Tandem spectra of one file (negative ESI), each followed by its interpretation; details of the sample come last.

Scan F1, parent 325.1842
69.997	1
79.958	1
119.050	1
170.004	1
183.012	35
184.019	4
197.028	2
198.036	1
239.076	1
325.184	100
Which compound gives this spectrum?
Tentatively 4-dodecan-6-ylbenzenesulfonic acid, CCCCCCC(CCCCC)c1ccc(S(=O)(=O)O)cc1 or a related isomer (C18H30O3S, [M-H]-). Collision energy 27.5.
Ranked candidates for C18H30O3S [M-H]-: 4-dodecan-3-ylbenzenesulfonic acid, CCCCCCCCCC(CC)c1ccc(S(=O)(=O)O)cc1 (0.30); 4-dodecan-2-ylbenzenesulfonic acid, CCCCCCCCCCC(C)c1ccc(S(=O)(=O)O)cc1 (0.09); 4-dodecan-6-ylbenzenesulfonic acid, CCCCCCC(CCCCC)c1ccc(S(=O)(=O)O)cc1 (0.03); 4-(4,6,8-trimethylnonan-3-yl)benzenesulfonic acid, CCC(c1ccc(S(=O)(=O)O)cc1)C(C)CC(C)CC(C)C (0.03); something else (0.55)
Fragment ions: 183.012 C8H7O3S-; 197.028 C9H9O3S-; 325.184 C18H29O3S- precursor

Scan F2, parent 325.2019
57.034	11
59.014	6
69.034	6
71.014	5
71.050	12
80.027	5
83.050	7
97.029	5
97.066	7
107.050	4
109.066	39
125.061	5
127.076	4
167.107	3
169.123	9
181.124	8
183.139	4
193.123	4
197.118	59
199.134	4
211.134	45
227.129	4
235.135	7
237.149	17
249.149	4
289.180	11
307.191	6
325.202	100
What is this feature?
Tentatively the lipid FA 18:3;O3 (C18H30O5, [M-H]-). Collision energy 27.5.
Fragment ions: 57.034 C3H5O-; 59.014 C2H3O2-; 69.034 C4H5O-; 71.014 C3H3O2-; 71.050 C4H7O-; 83.050 C5H7O-; 97.029 C5H5O2-; 97.066 C6H9O-; 107.050 C7H7O-; 109.066 C7H9O-; 125.061 C7H9O2-; 127.076 C7H11O2-; 167.107 C10H15O2-; 169.123 C10H17O2-; 181.124 C11H17O2-; 183.139 C11H19O2-; 193.123 C12H17O2-; 197.118 C11H17O3-; 199.134 C11H19O3-; 211.134 C12H19O3-; 227.129 C12H19O4-; 235.135 C14H19O3-; 237.149 C14H21O3-; 249.149 C15H21O3-; 307.191 C18H27O4-; 325.202 C18H29O5- precursor

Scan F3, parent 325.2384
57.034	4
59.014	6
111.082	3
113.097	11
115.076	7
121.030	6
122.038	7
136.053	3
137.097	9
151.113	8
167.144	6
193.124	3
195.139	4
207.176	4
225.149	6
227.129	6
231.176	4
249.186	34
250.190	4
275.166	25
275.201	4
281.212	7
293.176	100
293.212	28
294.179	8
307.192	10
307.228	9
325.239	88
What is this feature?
Ion formula C19H33O4-; adduct and structure open. Collision energy 27.5.

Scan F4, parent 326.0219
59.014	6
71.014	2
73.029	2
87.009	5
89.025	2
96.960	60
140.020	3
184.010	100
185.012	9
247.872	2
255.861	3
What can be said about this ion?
By mass alone: 87.009 C3H3O3-, 59.014 C2H3O2-. Collision energy 27.5.

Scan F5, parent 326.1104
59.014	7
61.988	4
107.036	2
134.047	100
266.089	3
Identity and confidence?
Likely Adenosine, Nc1ncnc2c1ncn2C1OC(CO)C(O)C1O (C10H13N5O4, [M+CH3COO]-). Collision energy 27.5.
Ranked candidates for C10H13N5O4 [M+CH3COO]-: Adenosine, Nc1ncnc2c1ncn2C1OC(CO)C(O)C1O (0.72); something else (0.28)
Fragment ions: 59.014 C2H3O2-; 134.047 C5H4N5- deprotonated adenine

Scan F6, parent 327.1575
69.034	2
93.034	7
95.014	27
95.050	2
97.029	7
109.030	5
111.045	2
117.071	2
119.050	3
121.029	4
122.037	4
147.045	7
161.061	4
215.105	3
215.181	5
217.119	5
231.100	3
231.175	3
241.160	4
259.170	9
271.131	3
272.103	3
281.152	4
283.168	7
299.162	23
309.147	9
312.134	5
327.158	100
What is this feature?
Precursor loses H2O to 309.147, CO to 299.162, CO2 to 283.168, CH2O2 to 281.152. By mass alone: 121.029 C7H5O2-, 117.071 C9H9-, 111.045 C6H7O2-, 109.030 C6H5O2-, 97.029 C5H5O2-, 95.050 C6H7O-, 95.014 C5H3O2-, 93.034 C6H5O-, 69.034 C4H5O-. Collision energy 27.5.

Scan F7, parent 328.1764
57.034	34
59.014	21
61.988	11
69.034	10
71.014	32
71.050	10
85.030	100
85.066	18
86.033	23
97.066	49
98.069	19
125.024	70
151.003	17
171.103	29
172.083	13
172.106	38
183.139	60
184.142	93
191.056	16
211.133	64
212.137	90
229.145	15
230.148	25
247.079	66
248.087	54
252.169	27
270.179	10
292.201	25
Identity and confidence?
Ion formula C16H26NO6-; adduct and structure open. Collision energy 27.5.

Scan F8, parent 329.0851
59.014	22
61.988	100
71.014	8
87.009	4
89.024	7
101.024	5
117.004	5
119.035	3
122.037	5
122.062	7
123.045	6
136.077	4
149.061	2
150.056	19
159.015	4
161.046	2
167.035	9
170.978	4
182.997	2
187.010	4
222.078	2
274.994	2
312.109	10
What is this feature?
By mass alone: 123.045 C7H7O2-, 122.062 C7H8NO-, 89.024 C3H5O3-, 71.014 C3H3O2-, 59.014 C2H3O2-. Collision energy 27.5.

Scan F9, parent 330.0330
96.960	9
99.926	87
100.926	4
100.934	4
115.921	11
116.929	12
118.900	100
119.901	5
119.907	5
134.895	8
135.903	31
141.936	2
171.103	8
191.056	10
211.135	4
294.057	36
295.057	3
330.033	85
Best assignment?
Reads as inorganic or metal-containing ion. Collision energy 27.5.

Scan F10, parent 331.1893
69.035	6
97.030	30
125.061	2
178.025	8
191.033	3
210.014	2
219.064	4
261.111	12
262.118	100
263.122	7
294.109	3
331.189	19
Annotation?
By mass alone: 97.030 C5H5O2-, 69.035 C4H5O-. Collision energy 27.5.

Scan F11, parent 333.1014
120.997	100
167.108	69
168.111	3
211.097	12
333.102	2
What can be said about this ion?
Formula candidates: C14H21O7S-, score 0.29. Collision energy 27.5.

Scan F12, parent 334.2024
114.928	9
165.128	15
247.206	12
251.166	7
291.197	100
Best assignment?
Ion formula probably C19H28NO4-. Collision energy 27.5.
Fragment ions: 165.128 C11H17O-; 251.166 C15H23O3-; 291.197 C18H27O3-

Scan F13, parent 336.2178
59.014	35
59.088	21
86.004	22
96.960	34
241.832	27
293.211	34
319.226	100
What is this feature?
Ion formula probably C19H30NO4-. Some main peaks are unassigned, so the spectrum may be mixed. Collision energy 27.5.

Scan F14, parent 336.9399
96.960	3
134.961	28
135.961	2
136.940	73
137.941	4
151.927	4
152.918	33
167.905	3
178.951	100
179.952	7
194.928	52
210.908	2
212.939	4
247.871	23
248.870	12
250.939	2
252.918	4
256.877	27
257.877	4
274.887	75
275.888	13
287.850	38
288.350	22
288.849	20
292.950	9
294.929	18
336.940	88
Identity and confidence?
Reads as inorganic or metal-containing ion. Collision energy 27.5.

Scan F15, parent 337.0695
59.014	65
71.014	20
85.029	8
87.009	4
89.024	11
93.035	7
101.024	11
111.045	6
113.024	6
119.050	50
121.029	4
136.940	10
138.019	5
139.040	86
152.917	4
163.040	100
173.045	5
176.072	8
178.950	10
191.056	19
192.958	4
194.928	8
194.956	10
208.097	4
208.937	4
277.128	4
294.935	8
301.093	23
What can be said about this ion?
Ion C13H18ClO8-, likely [M+Cl]- of C13H18O8; structure open. Collision energy 27.5.
Fragment ions: 59.014 C2H3O2-; 71.014 C3H3O2-; 85.029 C4H5O2-; 89.024 C3H5O3-; 93.035 C6H5O-; 101.024 C4H5O3-; 111.045 C6H7O2-; 113.024 C5H5O3-; 119.050 C8H7O-; 121.029 C7H5O2-; 139.040 C7H7O3-; 163.040 C9H7O3-; 191.056 C7H11O6-; 301.093 C13H17O8-

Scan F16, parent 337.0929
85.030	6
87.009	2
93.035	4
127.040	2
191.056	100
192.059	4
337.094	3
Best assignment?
Ion C16H17O8-, likely [M-H]- of C16H18O8; structure open. Class: Organooxygen compounds. Collision energy 27.5.
Ranked candidates for C16H18O8 [M-H]-: O=C(C=Cc1ccc(O)cc1)OC1CC(O)(C(=O)O)CC(O)C1O (0.30); O=C(C=Cc1ccc(O)cc1)OC1(C(=O)O)CC(O)C(O)C(O)C1 (0.17); O=C(C=Cc1ccc(O)cc1)OC(=O)C1(O)CC(O)C(O)C(O)C1 (0.12); something else (0.41)
Fragment ions: 85.030 C4H5O2-; 93.035 C6H5O-; 191.056 C7H11O6-; 337.094 C16H17O8- precursor

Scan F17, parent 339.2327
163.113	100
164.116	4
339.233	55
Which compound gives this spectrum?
Likely 2,2`-Methylenebis(6-tert-butyl-p-cresol), Cc1cc(Cc2cc(C)cc(C(C)(C)C)c2O)c(O)c(C(C)(C)C)c1 (C23H32O2, [M-H]-). Class: Benzene and substituted derivatives. Collision energy 27.5.
Ranked candidates for C23H32O2 [M-H]-: 2,2`-Methylenebis(6-tert-butyl-p-cresol), Cc1cc(Cc2cc(C)cc(C(C)(C)C)c2O)c(O)c(C(C)(C)C)c1 (0.88); something else (0.12)
Fragment ions: 163.113 C11H15O-; 339.233 C23H31O2- precursor

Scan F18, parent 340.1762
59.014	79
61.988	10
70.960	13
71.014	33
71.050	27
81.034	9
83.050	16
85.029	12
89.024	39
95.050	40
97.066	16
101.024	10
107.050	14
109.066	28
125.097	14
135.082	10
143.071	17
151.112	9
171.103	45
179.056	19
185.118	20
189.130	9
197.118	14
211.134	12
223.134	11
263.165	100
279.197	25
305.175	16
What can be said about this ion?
Ion formula probably C17H26NO6-. Collision energy 27.5.
Fragment ions: 59.014 C2H3O2-; 71.014 C3H3O2-; 71.050 C4H7O-; 81.034 C5H5O-; 83.050 C5H7O-; 85.029 C4H5O2-; 89.024 C3H5O3-; 95.050 C6H7O-; 97.066 C6H9O-; 101.024 C4H5O3-; 107.050 C7H7O-; 109.066 C7H9O-; 125.097 C8H13O-; 135.082 C9H11O-; 143.071 C7H11O3-; 151.112 C10H15O-; 171.103 C9H15O3-; 179.056 C6H11O6-; 185.118 C10H17O3-; 197.118 C11H17O3-; 211.134 C12H19O3-; 223.134 C13H19O3-; 263.165 C16H23O3-

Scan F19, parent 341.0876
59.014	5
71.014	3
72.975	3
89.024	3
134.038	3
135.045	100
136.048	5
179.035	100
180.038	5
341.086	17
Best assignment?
Likely Caffeic acid 3-glucoside, O=C(O)C=Cc1ccc(O)c(OC2OC(CO)C(O)C(O)C2O)c1 or a close isomer (C15H18O9, [M-H]-). Collision energy 27.5.
Ranked candidates for C15H18O9 [M-H]-: Glucocaffeic acid, O=C(O)C=Cc1ccc(OC2OC(CO)C(O)C(O)C2O)c(O)c1 (0.10); Caffeic acid hexoside, O=C(C=Cc1ccc(O)c(O)c1)OC1OC(CO)C(O)C(O)C1O (0.10); Caffeic acid 3-glucoside, O=C(O)C=Cc1ccc(O)c(OC2OC(CO)C(O)C(O)C2O)c1 (0.06); something else (0.74)
Fragment ions: 59.014 C2H3O2-; 135.045 C8H7O2-; 179.035 C9H7O4-; 341.086 C15H17O9- precursor
